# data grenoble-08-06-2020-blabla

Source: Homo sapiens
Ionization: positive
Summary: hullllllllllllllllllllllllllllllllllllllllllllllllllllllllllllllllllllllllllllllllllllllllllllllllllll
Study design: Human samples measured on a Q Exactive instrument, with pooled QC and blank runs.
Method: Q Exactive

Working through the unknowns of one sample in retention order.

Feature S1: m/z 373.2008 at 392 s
m=373.201 i=1.000 = C22H29O5+ precursor | m=355.190 i=0.493 | m=337.180 i=0.229 | m=319.169 i=0.146 | m=309.184 i=0.098 | m=291.174 i=0.105 | m=279.174 i=0.145 | m=237.127 i=0.231 = C17H17O+ | m=185.096 i=0.095 = C13H13O+ | m=173.096 i=0.131 = C12H13O+ | m=171.080 i=0.166 = C12H11O+ | m=159.080 i=0.109 = C11H11O+ | m=147.080 i=0.350 = C10H11O+ | m=107.086 i=0.102 = C8H11+
Result: Likely formula C22H28O5 ([M+H]+, ion C22H29O5+).
Ranked candidates for C22H28O5 [M+H]+: 0.37 meprednisone, CC1CC2C3CCC4=CC(=O)C=CC4(C)C3C(=O)CC2(C)C1(O)C(=O)CO; 0.07 CC1CC2C3CCC4=CC(=O)C=CC4(C)C3C(O)CC23COC13C(=O)CO; 0.56 other

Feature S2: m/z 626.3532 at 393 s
m=626.353 i=0.593 = C32H52NO11+ precursor | m=608.343 i=0.298 | m=590.333 i=0.231 = C32H48NO9+ | m=450.321 i=1.000 | m=432.311 i=0.518 | m=414.299 i=0.475 | m=339.268 i=0.291 | m=321.257 i=0.198 | m=215.179 i=0.165 | m=161.132 i=0.126 = C12H17+ | m=135.117 i=0.173 = C10H15+ | m=107.086 i=0.130 = C8H11+ | m=81.071 i=0.132 = C6H9+ | m=76.040 i=0.417 = C2H6NO2+
Result: Tentatively Glycochenodeoxycholic acid 3-glucuronide, CC(CCC(=O)NCC(=O)O)C1CCC2C3C(O)CC4CC(OC5OC(C(=O)O)C(O)C(O)C5O)CCC4(C)C3CCC12C or a related isomer (C32H51NO11, [M+H]+). Likely class: Steroids and steroid derivatives.
Ranked candidates for C32H51NO11 [M+H]+: 0.30 Glycochenodeoxycholic acid 3-glucuronide, CC(CCC(=O)NCC(=O)O)C1CCC2C3C(O)CC4CC(OC5OC(C(=O)O)C(O)C(O)C5O)CCC4(C)C3CCC12C; 0.04 CC(CCC(=O)NCC(=O)O)C1CCC2C3CCC4CC(OC5OC(C(=O)O)C(O)C(O)C5O)CCC4(C)C3CC(O)C12C (in silico); 0.66 other

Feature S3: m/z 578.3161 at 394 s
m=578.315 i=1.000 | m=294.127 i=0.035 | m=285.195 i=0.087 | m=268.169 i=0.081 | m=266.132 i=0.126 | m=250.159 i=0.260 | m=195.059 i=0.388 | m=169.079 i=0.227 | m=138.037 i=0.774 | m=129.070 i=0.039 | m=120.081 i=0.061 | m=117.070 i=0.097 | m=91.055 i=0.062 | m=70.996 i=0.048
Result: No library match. Formula: undetermined. Low-mass fragments fit 120.081 C8H10N+, 117.070 C9H9+, 91.055 C7H7+.

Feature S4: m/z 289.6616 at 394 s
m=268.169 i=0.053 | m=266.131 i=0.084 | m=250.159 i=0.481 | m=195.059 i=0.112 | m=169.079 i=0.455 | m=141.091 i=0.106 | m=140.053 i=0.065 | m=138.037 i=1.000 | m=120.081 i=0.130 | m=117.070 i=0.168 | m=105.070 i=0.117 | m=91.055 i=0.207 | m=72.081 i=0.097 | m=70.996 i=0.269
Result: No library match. Formula: undetermined. Low-mass fragments fit 72.081 C4H10N+.

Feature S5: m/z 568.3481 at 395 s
m=568.348 i=0.717 = C30H50NO9+ precursor | m=550.337 i=0.705 | m=532.327 i=0.285 | m=392.316 i=1.000 | m=374.305 i=0.225 | m=356.294 i=0.716 | m=339.268 i=0.437 | m=321.256 i=0.235 | m=215.179 i=0.133 | m=147.117 i=0.133 = C11H15+ | m=135.117 i=0.167 = C10H15+ | m=107.086 i=0.143 = C8H11+ | m=100.076 i=0.148 = C5H10NO+ | m=95.086 i=0.173 = C7H11+
Result: Likely formula C30H49NO9 ([M+H]+, ion C30H50NO9+). Likely class: Steroids and steroid derivatives.

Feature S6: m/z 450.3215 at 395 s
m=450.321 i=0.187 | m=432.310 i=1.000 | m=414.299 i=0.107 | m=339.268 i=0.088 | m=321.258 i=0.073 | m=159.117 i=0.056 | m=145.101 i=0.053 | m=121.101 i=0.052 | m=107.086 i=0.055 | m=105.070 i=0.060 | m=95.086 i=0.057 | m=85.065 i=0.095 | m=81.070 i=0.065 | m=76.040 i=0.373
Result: Composition C26H44NO5+; not identified further. Possibly formed in the source.

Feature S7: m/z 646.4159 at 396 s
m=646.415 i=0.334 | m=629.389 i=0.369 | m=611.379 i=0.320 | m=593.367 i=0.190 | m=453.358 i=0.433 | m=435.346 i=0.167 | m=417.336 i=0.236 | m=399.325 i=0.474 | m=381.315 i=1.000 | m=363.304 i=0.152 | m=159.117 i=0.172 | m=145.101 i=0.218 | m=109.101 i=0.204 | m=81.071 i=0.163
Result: Likely formula C33H56O11 ([M+NH4]+, ion C33H60NO11+).

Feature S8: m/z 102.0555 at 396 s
m=102.055 i=0.239 = C4H8NO2+ precursor | m=88.024 i=0.040 | m=87.068 i=0.129 | m=85.029 i=1.000 = C4H5O2+ | m=84.045 i=0.098 = C4H6NO+ | m=79.018 i=0.048 | m=74.061 i=0.074 = C3H8NO+ | m=61.040 i=0.046 | m=60.045 i=0.103 = C2H6NO+ | m=58.066 i=0.027 | m=57.034 i=0.116 = C3H5O+ | m=56.966 i=0.114 | m=56.050 i=0.079 = C3H6N+
Result: Likely formula C4H7NO2 ([M+H]+, ion C4H8NO2+).
Ranked candidates for C4H7NO2 [M+H]+: 0.27 Acetoacetamide, CC(=O)CC(N)=O; 0.73 other

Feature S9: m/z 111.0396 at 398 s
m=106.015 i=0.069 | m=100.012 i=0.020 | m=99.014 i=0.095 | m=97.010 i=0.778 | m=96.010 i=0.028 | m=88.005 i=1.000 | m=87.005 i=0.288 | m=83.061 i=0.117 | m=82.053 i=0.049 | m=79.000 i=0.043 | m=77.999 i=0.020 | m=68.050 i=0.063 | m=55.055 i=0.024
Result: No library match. Formula: undetermined.

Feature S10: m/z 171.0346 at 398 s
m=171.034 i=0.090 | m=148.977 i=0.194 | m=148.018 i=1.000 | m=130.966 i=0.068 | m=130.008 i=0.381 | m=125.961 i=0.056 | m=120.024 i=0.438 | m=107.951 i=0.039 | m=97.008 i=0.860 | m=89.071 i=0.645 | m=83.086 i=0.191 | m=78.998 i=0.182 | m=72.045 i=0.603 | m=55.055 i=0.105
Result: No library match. Formula: undetermined.

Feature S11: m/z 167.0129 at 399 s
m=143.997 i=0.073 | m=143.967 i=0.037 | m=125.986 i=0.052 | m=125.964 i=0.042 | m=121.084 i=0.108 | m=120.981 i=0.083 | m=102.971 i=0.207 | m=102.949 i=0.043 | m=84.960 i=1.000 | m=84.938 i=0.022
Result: Reads as inorganic or metal-containing ion.

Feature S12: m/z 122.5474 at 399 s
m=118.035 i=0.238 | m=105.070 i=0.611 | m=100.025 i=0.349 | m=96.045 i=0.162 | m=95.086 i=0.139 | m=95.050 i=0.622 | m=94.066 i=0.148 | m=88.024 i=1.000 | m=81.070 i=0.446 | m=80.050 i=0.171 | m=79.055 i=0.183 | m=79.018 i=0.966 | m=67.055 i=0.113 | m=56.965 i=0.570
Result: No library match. Formula: undetermined.

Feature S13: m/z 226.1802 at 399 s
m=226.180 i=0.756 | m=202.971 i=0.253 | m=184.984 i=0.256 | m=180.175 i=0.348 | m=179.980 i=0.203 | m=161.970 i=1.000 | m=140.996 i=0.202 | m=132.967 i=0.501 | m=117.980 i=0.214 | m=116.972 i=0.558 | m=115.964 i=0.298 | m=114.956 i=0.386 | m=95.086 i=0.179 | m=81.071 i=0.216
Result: Composition C13H24NO2+; not identified further. This scan alone may not settle the call. Some main peaks are unassigned, so the spectrum may be mixed.

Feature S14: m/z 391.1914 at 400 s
m=391.191 i=1.000 = C22H28FO5+ precursor | m=253.122 i=0.286 | m=237.127 i=0.137 | m=235.112 i=0.059 | m=222.104 i=0.073 | m=193.085 i=0.073 | m=171.080 i=0.058 = C12H11O+ | m=161.096 i=0.053 = C11H13O+ | m=153.091 i=0.188 = C9H13O2+ | m=147.080 i=0.154 = C10H11O+ | m=135.081 i=0.059 = C9H11O+ | m=119.086 i=0.055 = C9H11+ | m=107.086 i=0.366 = C8H11+ | m=93.070 i=0.052
Result: Ion formula probably C22H28FO5+.
Ranked candidates for C22H27FO5 [M+H]+: 0.49 CC1CC2C3CC=C4CC(=O)C=CC4(C)C3(F)C(=O)CC2(C)C1(O)C(=O)CO; 0.51 other

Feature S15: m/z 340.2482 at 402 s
m=340.248 i=0.924 = C19H34NO4+ precursor | m=161.132 i=0.026 | m=144.102 i=0.027 | m=95.086 i=0.063 = C7H11+ | m=88.076 i=0.021 | m=85.029 i=1.000 = C4H5O2+ | m=81.070 i=0.072 = C6H9+ | m=67.055 i=0.024 | m=60.082 i=0.132 = C3H10N+ | m=57.071 i=0.020 | m=57.034 i=0.028 | m=55.055 i=0.022
Result: Likely the lipid CAR 12:2 (C19H33NO4, [M+H]+).
